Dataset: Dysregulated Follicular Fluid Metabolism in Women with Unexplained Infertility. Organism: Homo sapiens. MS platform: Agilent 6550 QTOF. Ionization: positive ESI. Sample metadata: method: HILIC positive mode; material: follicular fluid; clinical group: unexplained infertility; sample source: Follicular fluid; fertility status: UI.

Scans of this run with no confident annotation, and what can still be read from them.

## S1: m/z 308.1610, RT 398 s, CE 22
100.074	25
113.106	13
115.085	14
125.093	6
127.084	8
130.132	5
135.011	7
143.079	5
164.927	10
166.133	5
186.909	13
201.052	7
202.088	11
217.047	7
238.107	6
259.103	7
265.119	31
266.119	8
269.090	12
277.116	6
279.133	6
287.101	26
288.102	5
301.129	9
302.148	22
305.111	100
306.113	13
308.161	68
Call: Likely metal adduct ion. (p = 0.51)

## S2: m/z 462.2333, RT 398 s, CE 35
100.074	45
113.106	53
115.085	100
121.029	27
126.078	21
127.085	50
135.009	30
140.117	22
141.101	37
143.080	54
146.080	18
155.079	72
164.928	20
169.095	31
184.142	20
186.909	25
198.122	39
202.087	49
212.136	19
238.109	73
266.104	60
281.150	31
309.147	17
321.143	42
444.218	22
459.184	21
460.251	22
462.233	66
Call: By mass alone: 146.080 C6H12NO3+, 143.080 C6H11N2O2+, 140.117 C7H14N3+, 115.085 C5H11N2O+, 113.106 C6H13N2+. No formula scored well. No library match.

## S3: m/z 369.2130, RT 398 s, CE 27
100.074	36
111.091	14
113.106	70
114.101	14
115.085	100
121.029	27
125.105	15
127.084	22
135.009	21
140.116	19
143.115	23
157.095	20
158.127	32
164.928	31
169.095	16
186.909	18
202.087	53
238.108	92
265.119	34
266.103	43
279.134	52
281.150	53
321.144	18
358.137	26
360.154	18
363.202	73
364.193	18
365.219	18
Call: By mass alone: 158.127 C7H16N3O+, 125.105 C7H13N2+, 115.085 C5H11N2O+, 114.101 C5H12N3+, 113.106 C6H13N2+, 111.091 C6H11N2+. No formula scored well. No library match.

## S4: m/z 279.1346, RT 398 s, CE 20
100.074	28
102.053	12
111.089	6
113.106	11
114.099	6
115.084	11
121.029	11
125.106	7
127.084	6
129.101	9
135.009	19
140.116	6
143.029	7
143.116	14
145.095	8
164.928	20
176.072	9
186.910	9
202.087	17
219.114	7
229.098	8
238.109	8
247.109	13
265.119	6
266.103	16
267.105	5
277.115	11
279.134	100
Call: Mass differences fit CH4O to 247.109, C2H4O2 to 219.114. By mass alone: 145.095 C6H13N2O2+, 140.116 C7H14N3+, 125.106 C7H13N2+, 113.106 C6H13N2+. No formula scored well. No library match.

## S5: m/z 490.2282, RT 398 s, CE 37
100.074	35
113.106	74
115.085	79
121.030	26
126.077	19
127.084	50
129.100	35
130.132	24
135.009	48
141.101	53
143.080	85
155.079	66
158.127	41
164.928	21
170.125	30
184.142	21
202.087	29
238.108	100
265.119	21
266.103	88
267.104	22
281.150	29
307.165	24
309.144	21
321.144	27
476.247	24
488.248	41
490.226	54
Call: By mass alone: 158.127 C7H16N3O+, 143.080 C6H11N2O2+, 130.132 C6H16N3+, 115.085 C5H11N2O+, 113.106 C6H13N2+. No formula scored well. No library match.

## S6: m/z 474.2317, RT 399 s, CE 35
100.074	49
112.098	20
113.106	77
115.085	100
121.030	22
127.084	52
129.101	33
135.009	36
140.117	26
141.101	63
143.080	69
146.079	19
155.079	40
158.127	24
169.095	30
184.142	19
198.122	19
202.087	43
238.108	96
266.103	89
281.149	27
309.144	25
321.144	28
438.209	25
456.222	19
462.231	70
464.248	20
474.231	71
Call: Mass differences fit H2O to 456.222, 2 H2O to 438.209. By mass alone: 158.127 C7H16N3O+, 146.079 C6H12NO3+, 143.080 C6H11N2O2+, 140.117 C7H14N3+, 115.085 C5H11N2O+, 113.106 C6H13N2+. No formula scored well. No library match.

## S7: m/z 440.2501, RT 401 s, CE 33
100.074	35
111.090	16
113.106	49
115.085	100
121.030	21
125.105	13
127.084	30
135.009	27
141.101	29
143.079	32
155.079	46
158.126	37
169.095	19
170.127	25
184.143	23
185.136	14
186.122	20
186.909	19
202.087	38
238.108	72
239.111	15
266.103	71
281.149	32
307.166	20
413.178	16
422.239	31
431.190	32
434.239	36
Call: Mass differences fit H2O to 422.239. By mass alone: 115.085 C5H11N2O+, 113.106 C6H13N2+, 111.090 C6H11N2+. No formula scored well. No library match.

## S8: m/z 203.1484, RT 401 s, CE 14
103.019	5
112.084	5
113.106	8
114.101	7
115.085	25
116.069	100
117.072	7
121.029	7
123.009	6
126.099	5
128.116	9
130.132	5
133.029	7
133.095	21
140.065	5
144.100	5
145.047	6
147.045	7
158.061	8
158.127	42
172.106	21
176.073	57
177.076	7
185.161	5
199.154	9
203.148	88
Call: Mass differences fit CH5N to 172.106, CH3NO to 158.127. Best ion formula, uncertain: C8H19N4O2+. Likely class: Carboxylic acids and derivatives. (p = 0.89).
Possible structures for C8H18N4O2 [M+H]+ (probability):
Symmetric dimethylarginine, CN=C(NC)NCCCC(N)C(=O)O: 0.21
CCNC(N)=NCCCC(N)C(=O)O: 0.04
none of these: 0.75

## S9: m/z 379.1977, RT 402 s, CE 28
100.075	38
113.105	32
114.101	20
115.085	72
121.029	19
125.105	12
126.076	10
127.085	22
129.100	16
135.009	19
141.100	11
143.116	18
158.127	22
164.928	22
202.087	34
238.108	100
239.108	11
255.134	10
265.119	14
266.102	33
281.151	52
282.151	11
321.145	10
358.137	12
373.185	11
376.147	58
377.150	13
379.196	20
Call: By mass alone: 158.127 C7H16N3O+, 115.085 C5H11N2O+, 114.101 C5H12N3+, 113.105 C6H13N2+. No formula scored well. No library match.

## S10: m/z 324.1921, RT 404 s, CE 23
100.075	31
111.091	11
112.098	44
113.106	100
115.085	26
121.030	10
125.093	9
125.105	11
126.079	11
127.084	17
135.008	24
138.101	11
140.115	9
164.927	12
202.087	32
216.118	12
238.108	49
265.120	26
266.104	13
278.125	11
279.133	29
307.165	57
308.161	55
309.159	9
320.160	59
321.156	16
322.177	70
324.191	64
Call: Mass differences fit NH3 to 307.165, C2H7N to 279.133, C3H9N to 265.120. By mass alone: 138.101 C7H12N3+, 115.085 C5H11N2O+, 113.106 C6H13N2+, 111.091 C6H11N2+. No formula scored well. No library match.

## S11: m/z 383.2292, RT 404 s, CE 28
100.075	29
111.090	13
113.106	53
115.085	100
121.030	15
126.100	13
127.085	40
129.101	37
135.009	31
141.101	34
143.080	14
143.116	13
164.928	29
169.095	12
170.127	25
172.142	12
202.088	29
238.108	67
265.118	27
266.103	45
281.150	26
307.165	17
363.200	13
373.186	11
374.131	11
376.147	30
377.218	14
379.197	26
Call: By mass alone: 172.142 C8H18N3O+, 170.127 C8H16N3O+, 143.080 C6H11N2O2+, 115.085 C5H11N2O+, 113.106 C6H13N2+, 111.090 C6H11N2+. No formula scored well. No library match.

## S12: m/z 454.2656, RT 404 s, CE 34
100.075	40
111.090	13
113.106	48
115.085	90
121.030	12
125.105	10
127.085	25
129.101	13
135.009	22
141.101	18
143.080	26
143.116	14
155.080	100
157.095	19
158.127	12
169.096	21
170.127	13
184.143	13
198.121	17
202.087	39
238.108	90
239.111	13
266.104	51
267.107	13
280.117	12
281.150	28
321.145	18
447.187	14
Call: By mass alone: 170.127 C8H16N3O+, 158.127 C7H16N3O+, 143.080 C6H11N2O2+, 125.105 C7H13N2+, 115.085 C5H11N2O+, 113.106 C6H13N2+, 111.090 C6H11N2+. No formula scored well. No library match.

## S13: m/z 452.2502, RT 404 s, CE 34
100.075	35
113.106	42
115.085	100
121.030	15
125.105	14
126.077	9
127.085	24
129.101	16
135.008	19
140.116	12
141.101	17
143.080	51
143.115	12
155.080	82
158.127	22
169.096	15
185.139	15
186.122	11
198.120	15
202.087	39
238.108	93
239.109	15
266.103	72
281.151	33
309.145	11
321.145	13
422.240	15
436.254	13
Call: Mass differences fit CH2O to 422.240. By mass alone: 158.127 C7H16N3O+, 143.080 C6H11N2O2+, 140.116 C7H14N3+, 129.101 C6H13N2O+, 115.085 C5H11N2O+, 113.106 C6H13N2+. No formula scored well. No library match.

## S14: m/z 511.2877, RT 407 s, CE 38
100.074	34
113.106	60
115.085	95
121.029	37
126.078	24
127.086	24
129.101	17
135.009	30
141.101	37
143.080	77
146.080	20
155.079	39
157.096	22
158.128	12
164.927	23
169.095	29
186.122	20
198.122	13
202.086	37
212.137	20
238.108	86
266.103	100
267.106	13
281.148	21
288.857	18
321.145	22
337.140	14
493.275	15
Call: Mass differences fit H2O to 493.275. By mass alone: 146.080 C6H12NO3+, 143.080 C6H11N2O2+, 115.085 C5H11N2O+, 113.106 C6H13N2+. No formula scored well. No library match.

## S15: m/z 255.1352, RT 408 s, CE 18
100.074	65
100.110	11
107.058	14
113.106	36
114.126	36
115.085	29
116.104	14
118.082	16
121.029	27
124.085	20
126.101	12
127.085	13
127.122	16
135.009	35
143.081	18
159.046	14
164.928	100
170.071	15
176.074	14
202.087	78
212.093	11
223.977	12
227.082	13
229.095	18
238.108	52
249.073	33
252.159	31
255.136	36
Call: Mass differences fit NH3 to 238.108. By mass alone: 127.122 C7H15N2+, 126.101 C6H12N3+, 114.126 C7H16N+, 113.106 C6H13N2+. No formula scored well. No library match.

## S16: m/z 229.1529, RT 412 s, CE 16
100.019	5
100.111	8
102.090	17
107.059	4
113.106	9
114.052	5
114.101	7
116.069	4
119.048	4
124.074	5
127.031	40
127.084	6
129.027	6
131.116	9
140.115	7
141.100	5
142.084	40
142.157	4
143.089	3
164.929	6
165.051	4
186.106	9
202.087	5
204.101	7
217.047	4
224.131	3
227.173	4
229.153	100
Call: Mass differences fit C5H7NO3 to 100.111. Ion formula C11H21N2O3+; adduct and structure open. This scan alone may not settle the call.

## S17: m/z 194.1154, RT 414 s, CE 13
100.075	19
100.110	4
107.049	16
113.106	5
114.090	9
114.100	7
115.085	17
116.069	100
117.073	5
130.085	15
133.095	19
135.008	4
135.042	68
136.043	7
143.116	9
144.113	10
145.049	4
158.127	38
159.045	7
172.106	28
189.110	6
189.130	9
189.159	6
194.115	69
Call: Mass differences fit C3H9N to 135.042, C6H6 to 116.069. Best ion formula, uncertain: C11H16NO2+. This spectrum alone may not be enough to confirm it. (p = 0.64)

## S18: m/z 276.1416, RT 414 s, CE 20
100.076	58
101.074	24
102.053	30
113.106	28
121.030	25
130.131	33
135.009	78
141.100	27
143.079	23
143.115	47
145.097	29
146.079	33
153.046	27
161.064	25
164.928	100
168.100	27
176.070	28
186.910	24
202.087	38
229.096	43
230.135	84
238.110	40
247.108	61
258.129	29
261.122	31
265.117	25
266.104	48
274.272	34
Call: Mass differences fit CH2O2 to 230.135. Ion formula C12H22NO6+; adduct and structure open. Another ion of the same compound would help confirm this.

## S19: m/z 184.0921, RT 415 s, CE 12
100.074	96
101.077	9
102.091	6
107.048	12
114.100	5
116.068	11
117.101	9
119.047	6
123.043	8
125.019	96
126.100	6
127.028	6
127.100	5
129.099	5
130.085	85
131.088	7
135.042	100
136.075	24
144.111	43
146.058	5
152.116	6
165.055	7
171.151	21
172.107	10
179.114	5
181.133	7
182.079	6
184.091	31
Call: Mass differences fit C3H9N to 125.019. Best ion formula, uncertain: C7H15NNaO3+. Another ion of the same compound would help confirm this. (p = 0.79)
